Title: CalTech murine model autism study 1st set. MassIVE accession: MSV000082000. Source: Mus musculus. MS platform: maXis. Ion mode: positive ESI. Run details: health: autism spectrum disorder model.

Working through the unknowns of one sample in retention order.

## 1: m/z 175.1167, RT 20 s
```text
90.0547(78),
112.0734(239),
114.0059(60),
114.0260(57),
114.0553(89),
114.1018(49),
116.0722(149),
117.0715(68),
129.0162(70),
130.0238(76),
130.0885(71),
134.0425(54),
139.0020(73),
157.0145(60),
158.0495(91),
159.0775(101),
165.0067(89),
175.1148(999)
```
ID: By mass alone: 114.1018 C5H12N3+, 90.0547 C3H8NO2+.

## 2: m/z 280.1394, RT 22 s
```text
84.0812(34),
110.0076(32),
130.0852(34),
145.0520(47),
151.9761(37),
160.0990(28),
180.9708(26),
184.0157(33),
209.0310(26),
216.1256(255),
217.1261(59),
234.1357(100),
235.1343(59),
244.1156(187),
262.1285(999) C11H20NO6+ (H2O lost),
263.1294(134),
264.1367(38),
280.1415(227) C11H22NO7+ (precursor)
```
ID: Best ion formula, uncertain: C11H22NO7+. The call may need more than this one scan. Confidence 0.57.
Structure candidates for C11H21NO7 [M+H]+, most likely first: N-(1-deoxy-fructopyranos-1-yl)-valine betaine, CC(C)C(NCC1(O)OCC(O)C(O)C1O)C(=O)O, p=0.06; N-(1-Deoxy-1-fructosyl)valine, CC(C)C(NCC1(O)OC(CO)C(O)C1O)C(=O)O, p=0.04; CC(C)C(NCC(=O)C(O)C(O)C(O)CO)C(=O)O, p=0.03; something else, p=0.87

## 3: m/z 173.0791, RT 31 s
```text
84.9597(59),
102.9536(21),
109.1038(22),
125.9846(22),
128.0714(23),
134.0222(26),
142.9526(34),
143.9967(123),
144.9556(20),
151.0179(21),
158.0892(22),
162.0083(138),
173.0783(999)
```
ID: Reads as inorganic or metal-containing ion. A better scan would help confirm this. Confidence 0.78.

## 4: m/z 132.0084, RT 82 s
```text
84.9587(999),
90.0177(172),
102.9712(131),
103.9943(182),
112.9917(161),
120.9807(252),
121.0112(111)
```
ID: Tentatively Hypotaurine, NCCS(=O)O (C2H7NO2S, [M+Na]+). Confidence 0.52.

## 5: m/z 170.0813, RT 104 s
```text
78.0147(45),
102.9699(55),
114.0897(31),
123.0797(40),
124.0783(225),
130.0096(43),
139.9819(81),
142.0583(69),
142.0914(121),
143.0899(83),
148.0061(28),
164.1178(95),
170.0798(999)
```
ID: Best ion formula, uncertain: C8H12NO3+.

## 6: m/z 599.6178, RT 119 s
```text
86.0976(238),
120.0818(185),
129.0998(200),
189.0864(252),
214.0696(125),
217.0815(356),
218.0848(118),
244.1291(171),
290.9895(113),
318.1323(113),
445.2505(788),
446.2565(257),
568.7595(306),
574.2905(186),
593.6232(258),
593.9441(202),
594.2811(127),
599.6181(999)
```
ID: By mass alone: 120.0818 C8H10N+, 86.0976 C5H12N+.

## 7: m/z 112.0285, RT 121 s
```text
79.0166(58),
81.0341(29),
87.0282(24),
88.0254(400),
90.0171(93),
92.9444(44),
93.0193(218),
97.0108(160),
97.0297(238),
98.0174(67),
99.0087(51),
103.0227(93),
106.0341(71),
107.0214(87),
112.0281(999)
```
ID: Not annotated.

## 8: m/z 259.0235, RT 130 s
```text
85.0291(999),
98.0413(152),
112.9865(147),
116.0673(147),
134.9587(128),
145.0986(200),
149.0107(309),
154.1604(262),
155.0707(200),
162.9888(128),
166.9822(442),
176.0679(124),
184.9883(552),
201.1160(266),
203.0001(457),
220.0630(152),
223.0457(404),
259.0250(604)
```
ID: Reads as iron adduct ion (FeC9H15O5+). A better scan would help confirm this. Confidence 0.60.

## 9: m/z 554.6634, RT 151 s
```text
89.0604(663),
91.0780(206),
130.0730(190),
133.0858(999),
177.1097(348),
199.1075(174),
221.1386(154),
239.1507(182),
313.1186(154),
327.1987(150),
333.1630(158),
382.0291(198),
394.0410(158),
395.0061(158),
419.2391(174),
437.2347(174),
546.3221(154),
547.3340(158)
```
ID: By mass alone: 89.0604 C4H9O2+.

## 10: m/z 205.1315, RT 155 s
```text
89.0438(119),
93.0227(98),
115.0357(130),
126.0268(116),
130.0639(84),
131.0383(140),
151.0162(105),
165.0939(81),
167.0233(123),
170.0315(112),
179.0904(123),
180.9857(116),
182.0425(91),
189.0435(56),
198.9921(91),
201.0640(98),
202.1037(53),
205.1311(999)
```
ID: Best ion formula, uncertain: C10H18N2NaO+. Another ion of the same compound would help confirm this.

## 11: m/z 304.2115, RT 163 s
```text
86.0591(50) C4H8NO+,
129.0709(26) C10H9+ (C5H21NO5 lost),
131.0003(24),
132.0654(166) C5H10NO3+ (C10H20O2 lost),
156.0644(28),
171.0154(49),
174.0786(43),
192.0860(257) C7H14NO5+ (C8H16 lost),
207.0535(27),
212.0869(29),
212.9532(35),
235.9676(45),
258.1991(34),
261.0837(29),
275.7485(31),
289.0406(30),
302.2258(49),
304.2136(999) C15H30NO5+ (precursor)
```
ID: C15H30NO5+; most likely C15H29NO5 as [M+H]+. No structure assigned. A better scan would help confirm this. Confidence 0.93.

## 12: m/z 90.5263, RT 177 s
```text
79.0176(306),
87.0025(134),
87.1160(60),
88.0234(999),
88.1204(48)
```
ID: Unassigned.

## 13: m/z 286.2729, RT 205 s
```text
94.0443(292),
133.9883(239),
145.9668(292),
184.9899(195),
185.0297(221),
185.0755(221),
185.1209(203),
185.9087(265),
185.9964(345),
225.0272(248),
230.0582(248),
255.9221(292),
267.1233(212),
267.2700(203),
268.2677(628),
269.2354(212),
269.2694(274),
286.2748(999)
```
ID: Best ion formula, uncertain: C17H36NO2+. Some main peaks are unassigned, so the spectrum may be mixed.

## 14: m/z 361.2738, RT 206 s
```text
149.1354(54),
161.1349(88),
173.1356(58),
175.1464(71),
187.1454(68),
201.1205(50),
215.1817(63),
221.1559(54),
249.1879(62),
273.0636(54),
283.2434(128) C21H31+ (C2H6O3 lost),
304.0658(54),
307.2382(99),
325.2521(199) C23H33O+ (2 H2O lost),
326.2532(60),
343.1988(57),
343.2625(999) C23H35O2+ (H2O lost),
344.2671(175)
```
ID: C23H37O3+; most likely C23H36O3 as [M+H]+. No structure assigned. Confidence 0.82.

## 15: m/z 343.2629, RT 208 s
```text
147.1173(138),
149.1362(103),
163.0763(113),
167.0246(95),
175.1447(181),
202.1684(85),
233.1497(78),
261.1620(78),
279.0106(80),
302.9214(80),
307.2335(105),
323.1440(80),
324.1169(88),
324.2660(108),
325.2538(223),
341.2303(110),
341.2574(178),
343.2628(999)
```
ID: Best ion formula, uncertain: C23H35O2+.

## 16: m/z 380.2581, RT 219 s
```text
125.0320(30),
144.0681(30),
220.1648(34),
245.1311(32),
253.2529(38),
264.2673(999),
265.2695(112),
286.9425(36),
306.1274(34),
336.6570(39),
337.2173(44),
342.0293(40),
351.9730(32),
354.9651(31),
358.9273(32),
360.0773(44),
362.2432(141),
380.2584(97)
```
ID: The ion is C18H39NO5P+.

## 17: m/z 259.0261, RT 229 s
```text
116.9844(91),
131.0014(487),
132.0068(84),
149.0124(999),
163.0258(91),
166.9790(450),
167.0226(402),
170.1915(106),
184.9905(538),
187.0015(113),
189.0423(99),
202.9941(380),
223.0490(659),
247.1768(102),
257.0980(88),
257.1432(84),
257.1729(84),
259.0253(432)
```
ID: Reads as metal adduct ion. Confidence 0.63.

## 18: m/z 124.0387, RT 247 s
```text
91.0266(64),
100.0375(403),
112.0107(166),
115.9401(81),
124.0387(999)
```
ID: Best ion formula, uncertain: C6H6NO2+.

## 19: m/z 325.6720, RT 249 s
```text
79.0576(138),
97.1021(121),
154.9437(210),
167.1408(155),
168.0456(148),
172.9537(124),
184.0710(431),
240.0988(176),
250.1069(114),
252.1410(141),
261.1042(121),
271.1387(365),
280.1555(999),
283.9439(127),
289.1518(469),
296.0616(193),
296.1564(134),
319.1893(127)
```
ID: By mass alone: 97.1021 C7H13+.

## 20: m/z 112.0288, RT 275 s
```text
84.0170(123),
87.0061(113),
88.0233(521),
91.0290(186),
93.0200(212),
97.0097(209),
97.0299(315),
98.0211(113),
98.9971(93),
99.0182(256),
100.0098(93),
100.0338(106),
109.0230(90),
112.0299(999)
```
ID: Unknown.

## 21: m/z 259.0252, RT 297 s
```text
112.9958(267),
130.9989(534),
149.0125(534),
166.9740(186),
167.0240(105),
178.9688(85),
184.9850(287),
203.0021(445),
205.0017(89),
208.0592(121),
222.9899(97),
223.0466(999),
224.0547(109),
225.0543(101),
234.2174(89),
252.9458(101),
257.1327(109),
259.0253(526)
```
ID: Reads as iron adduct ion (FeC9H15O5+). Confidence 0.80.

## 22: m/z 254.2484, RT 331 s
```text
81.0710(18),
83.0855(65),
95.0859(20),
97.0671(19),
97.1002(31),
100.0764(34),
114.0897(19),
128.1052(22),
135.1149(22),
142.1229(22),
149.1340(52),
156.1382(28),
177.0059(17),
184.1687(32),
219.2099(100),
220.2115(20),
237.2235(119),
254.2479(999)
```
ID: The ion is C16H32NO+.

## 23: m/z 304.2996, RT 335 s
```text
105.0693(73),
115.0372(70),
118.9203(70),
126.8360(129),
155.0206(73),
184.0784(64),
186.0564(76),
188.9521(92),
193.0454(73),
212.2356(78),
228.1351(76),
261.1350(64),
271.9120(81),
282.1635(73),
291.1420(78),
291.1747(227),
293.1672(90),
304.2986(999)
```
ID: Best ion formula, uncertain: C21H38N+.

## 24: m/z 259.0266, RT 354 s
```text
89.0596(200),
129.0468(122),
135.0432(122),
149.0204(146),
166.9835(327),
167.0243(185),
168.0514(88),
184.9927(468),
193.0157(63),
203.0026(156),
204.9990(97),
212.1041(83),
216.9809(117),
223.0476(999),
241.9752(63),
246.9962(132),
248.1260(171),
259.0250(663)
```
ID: Mass differences fit C3H6 to 216.9809. By mass alone: 89.0596 C4H9O2+.

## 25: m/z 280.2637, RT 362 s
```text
81.0682(97),
83.0863(61) C6H11+ (C12H23NO lost),
95.0855(80) C7H11+ (C11H23NO lost),
109.1025(61),
111.0823(60),
121.1012(68) C9H13+ (C9H21NO lost),
123.1172(96) C9H15+ (C9H19NO lost),
126.0934(65),
137.1339(57),
139.1134(56),
156.1392(59) C9H18NO+ (C9H16 lost),
170.1538(72) C10H20NO+ (C8H14 lost),
184.1684(62) C11H22NO+ (C7H12 lost),
198.1825(61),
245.2272(158) C18H29+ (H2O + NH3 lost),
263.2382(464) C18H31O+ (NH3 lost),
264.2429(98),
280.2637(999) C18H34NO+ (precursor)
```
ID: Probably FA 18:2 amide, C18H33NO, as [M+H]+. Confidence 0.74.
